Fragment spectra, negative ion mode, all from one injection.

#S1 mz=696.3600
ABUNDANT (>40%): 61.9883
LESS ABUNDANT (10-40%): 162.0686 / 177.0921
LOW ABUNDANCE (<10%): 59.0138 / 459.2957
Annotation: Ranked ion formulas (unconfirmed): C35H54NO13- 0.86. If C35H54NO13-: fragments: 177.0921 C11H13O2-, 59.0138 C2H3O2-. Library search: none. CE 27.5.

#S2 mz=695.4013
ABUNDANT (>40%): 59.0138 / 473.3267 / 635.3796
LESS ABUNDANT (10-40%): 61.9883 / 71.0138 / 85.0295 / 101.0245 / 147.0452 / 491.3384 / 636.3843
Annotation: The ion is C37H59O12-. CE 27.5.

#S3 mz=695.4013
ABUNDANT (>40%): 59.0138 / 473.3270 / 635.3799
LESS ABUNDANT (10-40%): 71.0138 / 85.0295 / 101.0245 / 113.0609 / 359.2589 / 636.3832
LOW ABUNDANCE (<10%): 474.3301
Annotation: C37H59O12-; most likely C35H56O10 as [M+CH3COO]-. No structure assigned. (p = 0.73). CE 27.5.
Peaks:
59.0138 = C2H3O2-
71.0138 = C3H3O2-
85.0295 = C4H5O2-
101.0245 = C4H5O3-
113.0609 = C6H9O2-
359.2589 = C23H35O3-
473.3270 = C29H45O5-
635.3799 = C35H55O10- (C2H4O2 lost)

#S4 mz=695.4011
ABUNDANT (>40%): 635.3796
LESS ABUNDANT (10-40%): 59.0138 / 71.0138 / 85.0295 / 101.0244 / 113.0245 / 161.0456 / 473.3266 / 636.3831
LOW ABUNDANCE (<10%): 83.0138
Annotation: C37H59O12-; most likely C35H56O10 as [M+CH3COO]-. No structure assigned. (p = 0.74). CE 27.5.
Peaks:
59.0138 = C2H3O2-
71.0138 = C3H3O2-
83.0138 = C4H3O2-
85.0295 = C4H5O2-
101.0244 = C4H5O3-
113.0245 = C5H5O3-
161.0456 = C6H9O5-
635.3796 = C35H55O10- (C2H4O2 lost)

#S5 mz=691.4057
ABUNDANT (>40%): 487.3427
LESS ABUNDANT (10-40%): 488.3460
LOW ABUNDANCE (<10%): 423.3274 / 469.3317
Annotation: [M-H]- of C38H60O11; a weak lead is CC(=O)OCC1OC(OC(=O)C23CCC(C)C(C)(O)C2C2=CCC4C5(C)CC(O)C(O)C(C)(C)C5CCC4(C)C2(C)CC3)C(O)C(O)C1O or something close to it. Class: Prenol lipids. (p = 0.50). CE 27.5.
Ranked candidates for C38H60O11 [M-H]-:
CC(=O)OCC1OC(OC(=O)C23CCC(C)C(C)(O)C2C2=CCC4C5(C)CC(O)C(O)C(C)(C)C5CCC4(C)C2(C)CC3)C(O)C(O)C1O, p=0.29
something else, p=0.71
Peaks:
487.3427 = C30H47O5-

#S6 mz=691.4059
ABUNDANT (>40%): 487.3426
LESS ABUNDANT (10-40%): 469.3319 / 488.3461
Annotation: [M-H]- of C38H60O11; a weak lead is CC(=O)OCC1OC(OC(=O)C23CCC(C)C(C)(O)C2C2=CCC4C5(C)CC(O)C(O)C(C)(C)C5CCC4(C)C2(C)CC3)C(O)C(O)C1O or something close to it. Class: Prenol lipids. (p = 0.50). CE 27.5.
Ranked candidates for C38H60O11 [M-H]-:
CC(=O)OCC1OC(OC(=O)C23CCC(C)C(C)(O)C2C2=CCC4C5(C)CC(O)C(O)C(C)(C)C5CCC4(C)C2(C)CC3)C(O)C(O)C1O, p=0.29
something else, p=0.71
Peaks:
487.3426 = C30H47O5-

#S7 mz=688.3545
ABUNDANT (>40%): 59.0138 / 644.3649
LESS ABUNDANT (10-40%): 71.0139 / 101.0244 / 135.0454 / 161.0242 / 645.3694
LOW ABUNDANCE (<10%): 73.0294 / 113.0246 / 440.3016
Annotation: Losses from the precursor: CO2 to 644.3649. Ranked ion formulas (unconfirmed): C33H54NO14- 0.82. If C33H54NO14-: assigned ions: 644.3649 C32H54NO12-, 440.3016 C24H42NO6-, 161.0242 C9H5O3-, 135.0454 C8H7O2-, 113.0246 C5H5O3-, 101.0244 C4H5O3-, 73.0294 C3H5O2-, 71.0139 C3H3O2-, 59.0138 C2H3O2-. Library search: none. CE 27.5.

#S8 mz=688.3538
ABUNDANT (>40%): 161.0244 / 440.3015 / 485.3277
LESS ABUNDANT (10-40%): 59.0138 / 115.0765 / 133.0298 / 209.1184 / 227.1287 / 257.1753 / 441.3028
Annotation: Small ions: 115.0765 C6H11O2-, 59.0138 C2H3O2-. No confident formula. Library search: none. CE 27.5.

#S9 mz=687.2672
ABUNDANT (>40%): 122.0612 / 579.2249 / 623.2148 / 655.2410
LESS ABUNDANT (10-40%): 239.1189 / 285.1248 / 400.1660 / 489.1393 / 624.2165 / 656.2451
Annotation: Losses from the precursor: CH4O to 655.2410. Small ions: 122.0612 C7H8NO-. Ranked ion formulas (unconfirmed): C36H39N4O10- 0.25. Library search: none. CE 27.5.

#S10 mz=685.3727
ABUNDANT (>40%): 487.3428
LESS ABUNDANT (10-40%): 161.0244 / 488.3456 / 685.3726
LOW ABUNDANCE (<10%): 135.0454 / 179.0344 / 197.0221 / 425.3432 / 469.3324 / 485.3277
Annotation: [M+Cl]- of C36H58O10; probably CC1(C)CCC2(C(=O)OC3OC(CO)C(O)C(O)C3O)CCC3(C)C(=CCC4C5(C)CC(O)C(O)C(C)(C)C5CCC43C)C2C1O or a near isomer. Class: Prenol lipids. (p = 0.73). CE 27.5.
Ranked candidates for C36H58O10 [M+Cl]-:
Rosamultin, CC1CCC2(C(=O)OC3OC(CO)C(O)C(O)C3O)CCC3(C)C(=CCC4C5(C)CC(O)C(O)C(C)(C)C5CCC43C)C2C1(C)O, p=0.28
Pedunculoside, CC1CCC2(C(=O)OC3OC(CO)C(O)C(O)C3O)CCC3(C)C(=CCC4C5(C)CCC(O)C(C)(CO)C5CCC43C)C2C1(C)O, p=0.14
CC1(C)CCC2(C(=O)OC3OC(CO)C(O)C(O)C3O)CCC3(C)C(=CCC4C5(C)CC(O)C(O)C(C)(C)C5CCC43C)C2C1O, p=0.04
CC1(C)CCC2(C(=O)OC3OC(CO)C(O)C(O)C3O)CCC3(C)C(=CCC4C5(C)CCC(O)C(C)(CO)C5CCC43C)C2C1O, p=0.03
something else, p=0.51
Peaks:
135.0454 = C8H7O2-
161.0244 = C9H5O3-
179.0344 = C9H7O4-
197.0221 = C6H10ClO5-
425.3432 = C29H45O2-
487.3428 = C30H47O5- (C6H11ClO5 lost)
685.3726 = C36H58ClO10- (precursor)

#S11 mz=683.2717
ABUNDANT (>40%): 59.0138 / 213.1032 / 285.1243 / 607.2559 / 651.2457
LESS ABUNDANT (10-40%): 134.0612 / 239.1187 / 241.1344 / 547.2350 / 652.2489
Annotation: Losses from the precursor: CH4O to 651.2457. Small ions: 134.0612 C8H8NO-, 59.0138 C2H3O2-. No confident formula. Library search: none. CE 27.5.

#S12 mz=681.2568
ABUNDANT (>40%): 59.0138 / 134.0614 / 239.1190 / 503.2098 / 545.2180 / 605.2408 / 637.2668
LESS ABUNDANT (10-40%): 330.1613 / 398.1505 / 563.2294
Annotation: Losses from the precursor: CO2 to 637.2668. Small ions: 59.0138 C2H3O2-. Ranked ion formulas (unconfirmed): C37H37N4O9- 0.10. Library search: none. CE 27.5.

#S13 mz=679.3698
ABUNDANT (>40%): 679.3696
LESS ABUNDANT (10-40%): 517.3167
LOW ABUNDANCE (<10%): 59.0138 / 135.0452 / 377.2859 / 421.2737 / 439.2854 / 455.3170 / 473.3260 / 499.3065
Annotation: Losses from the precursor: C6H10O5 to 517.3167, C6H12O6 to 499.3065. Small ions: 59.0138 C2H3O2-. No confident formula. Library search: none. CE 27.5.

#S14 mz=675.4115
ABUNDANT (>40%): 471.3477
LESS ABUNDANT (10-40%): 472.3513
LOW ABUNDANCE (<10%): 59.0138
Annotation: C38H59O10-; most likely C38H60O10 as [M-H]-. No structure assigned. Class: Prenol lipids. (p = 0.75). CE 27.5.
Ranked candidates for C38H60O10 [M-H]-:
CC(=O)OCC1OC(OC(=O)C23CCC(C)(C)CC2C2=CCC4C5(C)CCC(O)C(C)(CO)C5CCC4(C)C2(C)CC3)C(O)C(O)C1O (in silico), p=0.11
something else, p=0.89
Peaks:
471.3477 = C30H47O4-

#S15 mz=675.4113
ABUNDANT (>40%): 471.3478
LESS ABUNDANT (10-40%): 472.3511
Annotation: C38H59O10-; most likely C38H60O10 as [M-H]-. No structure assigned. Class: Prenol lipids. (p = 0.75). CE 27.5.
Ranked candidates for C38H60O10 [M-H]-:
CC(=O)OCC1OC(OC(=O)C23CCC(C)(C)CC2C2=CCC4C5(C)CCC(O)C(C)(CO)C5CCC4(C)C2(C)CC3)C(O)C(O)C1O (in silico), p=0.11
something else, p=0.89
Peaks:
471.3478 = C30H47O4-

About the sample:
Species named by the depositors: Perilla frutescens
Mass spectrometer: Q Exactive
Title: Reference metabolome of Perilla frutescens, several tissues, redundant spectra removed
